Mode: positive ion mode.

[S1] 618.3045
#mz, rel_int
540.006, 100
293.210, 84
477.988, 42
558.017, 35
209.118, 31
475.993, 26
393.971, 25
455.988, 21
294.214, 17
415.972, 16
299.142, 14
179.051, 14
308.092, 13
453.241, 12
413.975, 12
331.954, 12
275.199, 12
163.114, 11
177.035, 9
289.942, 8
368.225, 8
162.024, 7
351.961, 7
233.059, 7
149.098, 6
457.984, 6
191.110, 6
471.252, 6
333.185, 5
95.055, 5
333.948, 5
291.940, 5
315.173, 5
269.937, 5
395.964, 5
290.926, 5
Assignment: Likely formula C28H47N3O10S ([M+H]+, ion C28H48N3O10S+). Much of the strong signal is not assigned to this ion. Retention time: 4.2 min.

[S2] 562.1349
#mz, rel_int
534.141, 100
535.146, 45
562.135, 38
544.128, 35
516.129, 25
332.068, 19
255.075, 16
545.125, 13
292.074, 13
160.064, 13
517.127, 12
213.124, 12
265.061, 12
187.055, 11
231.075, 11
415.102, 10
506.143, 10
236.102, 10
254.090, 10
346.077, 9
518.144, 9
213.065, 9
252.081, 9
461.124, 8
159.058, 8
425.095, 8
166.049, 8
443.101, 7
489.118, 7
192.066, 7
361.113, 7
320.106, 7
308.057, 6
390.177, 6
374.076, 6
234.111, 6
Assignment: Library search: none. No confident formula. Mass differences fit H2O to 544.128, CO to 534.141. Retention time: 3.8 min.

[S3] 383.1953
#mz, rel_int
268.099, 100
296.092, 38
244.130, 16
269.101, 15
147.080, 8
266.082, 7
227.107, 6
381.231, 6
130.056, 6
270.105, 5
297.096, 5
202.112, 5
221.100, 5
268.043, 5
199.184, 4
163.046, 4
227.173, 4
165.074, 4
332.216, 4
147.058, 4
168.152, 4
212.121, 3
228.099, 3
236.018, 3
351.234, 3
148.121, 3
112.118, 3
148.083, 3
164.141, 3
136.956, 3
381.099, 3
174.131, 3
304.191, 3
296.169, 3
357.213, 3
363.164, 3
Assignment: Likely formula C22H26N2O4 ([M+H]+, ion C22H27N2O4+). Confidence 0.84. Retention time: 4.1 min.
Fragment ions: 227.107 = C15H15O2+ loss of C7H12N2O2; 266.082 = C16H12NO3+ loss of C6H15NO; 268.099 = C16H14NO3+ loss of C6H13NO; 296.092 = C17H14NO4+ loss of C5H13N

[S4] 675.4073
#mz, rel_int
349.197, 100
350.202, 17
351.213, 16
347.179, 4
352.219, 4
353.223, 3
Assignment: Tentative composition C36H60NaO10+. Confidence 0.67. Retention time: 4.8 min.

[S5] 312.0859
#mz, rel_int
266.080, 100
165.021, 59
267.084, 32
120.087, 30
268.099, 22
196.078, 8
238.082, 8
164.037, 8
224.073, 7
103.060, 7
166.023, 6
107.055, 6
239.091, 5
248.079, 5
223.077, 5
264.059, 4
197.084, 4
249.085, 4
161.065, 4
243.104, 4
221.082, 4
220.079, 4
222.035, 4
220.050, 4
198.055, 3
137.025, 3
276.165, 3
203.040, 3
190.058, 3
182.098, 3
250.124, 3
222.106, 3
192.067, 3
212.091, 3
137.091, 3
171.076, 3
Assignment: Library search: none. Ranked ion formulas (unconfirmed): C15H13F3NO3+ (65% of fragment height). Mass differences fit CO2 to 268.099. Retention time: 3.8 min.

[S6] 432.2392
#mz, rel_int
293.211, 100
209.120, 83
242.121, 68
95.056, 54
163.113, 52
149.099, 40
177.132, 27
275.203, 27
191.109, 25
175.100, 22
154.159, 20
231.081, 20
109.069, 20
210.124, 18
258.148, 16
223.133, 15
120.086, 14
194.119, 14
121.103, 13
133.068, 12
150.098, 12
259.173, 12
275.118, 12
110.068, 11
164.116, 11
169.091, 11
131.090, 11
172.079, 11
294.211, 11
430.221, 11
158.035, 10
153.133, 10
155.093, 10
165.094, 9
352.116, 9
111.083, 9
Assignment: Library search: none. No confident formula. Fragments with one fitting formula: 163.113 C11H15O+, 154.159 C10H20N+. Retention time: 4.2 min.

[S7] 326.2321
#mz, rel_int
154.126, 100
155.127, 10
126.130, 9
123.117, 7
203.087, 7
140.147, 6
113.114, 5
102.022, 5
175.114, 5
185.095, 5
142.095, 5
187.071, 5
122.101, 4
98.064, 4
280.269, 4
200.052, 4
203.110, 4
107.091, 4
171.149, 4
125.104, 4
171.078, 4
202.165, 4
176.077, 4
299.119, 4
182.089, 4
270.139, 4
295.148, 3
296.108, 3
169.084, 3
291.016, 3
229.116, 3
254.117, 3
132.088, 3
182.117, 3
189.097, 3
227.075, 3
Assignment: Tentative composition C18H32NO4+. Much of the strong signal is not assigned to this ion. Retention time: 3.7 min.

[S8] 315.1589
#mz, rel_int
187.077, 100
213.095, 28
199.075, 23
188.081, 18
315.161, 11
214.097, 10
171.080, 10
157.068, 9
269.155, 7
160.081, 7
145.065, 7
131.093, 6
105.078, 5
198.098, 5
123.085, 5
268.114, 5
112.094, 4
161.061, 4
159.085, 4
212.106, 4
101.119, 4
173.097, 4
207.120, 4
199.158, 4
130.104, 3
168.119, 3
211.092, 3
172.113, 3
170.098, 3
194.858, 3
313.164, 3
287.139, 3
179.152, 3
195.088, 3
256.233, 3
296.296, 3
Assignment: Tentatively CC(=O)c1ccc2c(c1)C(=O)CC1C(C)(C(=O)O)CCCC21C (C19H22O4, [M+H]+). Class: Prenol lipids. Confidence 0.55. Retention time: 4.7 min.
Fragment ions: 145.065 = C10H9O+ loss of C9H14O3; 161.061 = C10H9O2+ loss of C9H14O2; 171.080 = C12H11O+ loss of C7H12O3; 187.077 = C12H11O2+ loss of C7H12O2; 199.075 = C13H11O2+ loss of C6H12O2; 269.155 = C18H21O2+ loss of CH2O2; 315.161 = precursor
Structure candidates for C19H22O4 [M+H]+, most likely first: CC(=O)c1ccc2c(c1)C(=O)CC1C(C)(C(=O)O)CCCC21C: 0.55; something else: 0.45

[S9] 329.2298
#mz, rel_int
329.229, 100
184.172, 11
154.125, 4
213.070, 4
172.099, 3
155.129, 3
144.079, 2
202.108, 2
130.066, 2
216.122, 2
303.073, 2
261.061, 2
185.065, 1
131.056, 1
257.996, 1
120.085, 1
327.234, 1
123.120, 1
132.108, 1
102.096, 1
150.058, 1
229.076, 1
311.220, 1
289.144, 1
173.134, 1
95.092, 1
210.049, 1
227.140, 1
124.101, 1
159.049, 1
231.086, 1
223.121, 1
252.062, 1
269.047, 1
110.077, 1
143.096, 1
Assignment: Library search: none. No confident formula. Fragments with one fitting formula: 173.134 C13H17+. Retention time: 3.7 min.

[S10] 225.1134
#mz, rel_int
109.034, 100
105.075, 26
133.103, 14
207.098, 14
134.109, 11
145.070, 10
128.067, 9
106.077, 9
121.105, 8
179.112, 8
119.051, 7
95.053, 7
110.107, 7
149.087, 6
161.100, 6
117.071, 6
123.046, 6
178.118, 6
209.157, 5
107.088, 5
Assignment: Tentative composition C12H17O4+. The call may need more than this one scan. Much of the strong signal is not assigned to this ion. Retention time: 4.1 min.

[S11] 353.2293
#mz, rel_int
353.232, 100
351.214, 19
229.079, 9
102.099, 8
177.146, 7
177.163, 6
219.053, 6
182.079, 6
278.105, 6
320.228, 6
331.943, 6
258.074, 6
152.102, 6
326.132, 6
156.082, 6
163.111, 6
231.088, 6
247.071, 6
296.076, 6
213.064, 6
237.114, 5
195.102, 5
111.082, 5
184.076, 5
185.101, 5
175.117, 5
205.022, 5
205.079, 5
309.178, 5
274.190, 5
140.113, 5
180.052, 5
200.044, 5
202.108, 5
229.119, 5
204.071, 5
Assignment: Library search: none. No confident formula. Fragments with one fitting formula: 111.082 C7H11O+. Retention time: 4.4 min.

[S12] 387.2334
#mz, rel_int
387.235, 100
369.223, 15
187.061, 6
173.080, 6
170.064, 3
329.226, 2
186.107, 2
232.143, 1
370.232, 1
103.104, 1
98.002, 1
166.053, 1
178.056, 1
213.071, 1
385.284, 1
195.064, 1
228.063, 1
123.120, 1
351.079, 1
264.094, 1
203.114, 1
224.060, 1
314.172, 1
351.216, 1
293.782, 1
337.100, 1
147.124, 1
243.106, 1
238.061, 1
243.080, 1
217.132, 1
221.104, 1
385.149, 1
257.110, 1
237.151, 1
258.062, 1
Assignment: The ion is C18H36NaO7+. This scan alone may not settle the call. Retention time: 3.8 min.

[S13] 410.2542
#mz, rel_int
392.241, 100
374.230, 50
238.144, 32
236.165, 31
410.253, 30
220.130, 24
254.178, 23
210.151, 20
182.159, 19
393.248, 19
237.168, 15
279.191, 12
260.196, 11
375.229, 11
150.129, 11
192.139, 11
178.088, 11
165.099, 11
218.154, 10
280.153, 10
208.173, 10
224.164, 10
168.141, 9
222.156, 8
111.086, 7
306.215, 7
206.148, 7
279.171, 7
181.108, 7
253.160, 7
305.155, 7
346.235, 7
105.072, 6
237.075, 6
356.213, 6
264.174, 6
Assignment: Tentative composition C22H36NO6+. Retention time: 4.3 min.

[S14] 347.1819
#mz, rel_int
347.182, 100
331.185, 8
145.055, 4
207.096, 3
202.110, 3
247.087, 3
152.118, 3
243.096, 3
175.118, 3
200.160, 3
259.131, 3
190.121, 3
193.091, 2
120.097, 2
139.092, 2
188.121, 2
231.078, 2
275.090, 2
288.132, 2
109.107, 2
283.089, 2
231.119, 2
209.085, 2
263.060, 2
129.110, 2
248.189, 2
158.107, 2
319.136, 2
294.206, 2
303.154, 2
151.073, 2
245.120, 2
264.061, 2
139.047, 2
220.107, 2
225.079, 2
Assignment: The ion is C18H28NaO5+. This ion alone may not settle the call. Retention time: 5.0 min.

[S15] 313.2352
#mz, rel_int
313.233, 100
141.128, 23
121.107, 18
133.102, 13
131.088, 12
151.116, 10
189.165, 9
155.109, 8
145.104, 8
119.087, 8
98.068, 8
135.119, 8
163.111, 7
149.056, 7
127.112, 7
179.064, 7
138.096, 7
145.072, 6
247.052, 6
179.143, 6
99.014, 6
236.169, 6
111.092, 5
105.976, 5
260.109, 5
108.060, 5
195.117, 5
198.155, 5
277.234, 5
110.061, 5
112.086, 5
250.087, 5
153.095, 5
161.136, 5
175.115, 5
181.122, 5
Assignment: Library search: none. No confident formula. Retention time: 4.7 min.

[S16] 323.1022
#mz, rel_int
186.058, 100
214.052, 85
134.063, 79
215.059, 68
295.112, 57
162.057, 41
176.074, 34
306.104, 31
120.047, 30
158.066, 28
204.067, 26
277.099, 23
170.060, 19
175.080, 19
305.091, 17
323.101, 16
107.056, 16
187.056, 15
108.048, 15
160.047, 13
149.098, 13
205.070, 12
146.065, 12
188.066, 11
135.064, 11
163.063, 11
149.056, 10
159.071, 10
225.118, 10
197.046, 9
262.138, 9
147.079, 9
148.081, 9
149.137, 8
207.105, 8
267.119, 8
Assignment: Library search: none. No confident formula. Mass differences fit CH2O2 to 277.099. Fragments with one fitting formula: 149.098 C10H13O+. Retention time: 4.6 min.

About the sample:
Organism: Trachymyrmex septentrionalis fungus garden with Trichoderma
Acquired on: impact
Material: fungus garden
Treatment: Trichoderma sp. JKS1884
Extract: dichloromethane-methanol 2:1
Project: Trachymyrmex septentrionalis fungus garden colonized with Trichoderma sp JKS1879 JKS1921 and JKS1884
Tags: Fungus garden, Trichoderma
